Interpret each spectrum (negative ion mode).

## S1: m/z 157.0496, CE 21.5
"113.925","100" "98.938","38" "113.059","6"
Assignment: Reads as inorganic or metal-containing ion. (p = 0.80) The spectrum may be mixed. RT = 707 s

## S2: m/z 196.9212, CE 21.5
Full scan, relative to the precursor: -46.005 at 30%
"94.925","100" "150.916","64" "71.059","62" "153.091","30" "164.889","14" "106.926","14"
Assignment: Reads as inorganic or metal-containing ion. (p = 0.80). RT = 707 s

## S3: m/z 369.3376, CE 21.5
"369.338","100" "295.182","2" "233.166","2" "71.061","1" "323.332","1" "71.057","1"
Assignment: The ion is C23H45O3-. The spectrum may be mixed. RT = 706 s

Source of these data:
Organism: Solanum lycopersicum
Acquired on: Thermo Q Exactive Plus Orbitrap
Study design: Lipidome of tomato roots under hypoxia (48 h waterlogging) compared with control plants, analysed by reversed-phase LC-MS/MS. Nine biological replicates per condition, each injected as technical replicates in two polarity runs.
This injection: strain: Moneymaker; treatment: hypoxia (48 h waterlogging); extract: isopropanol/chloroform/methanol lipid extraction; material: roots; method: C30 reversed phase, negative mode
Dataset: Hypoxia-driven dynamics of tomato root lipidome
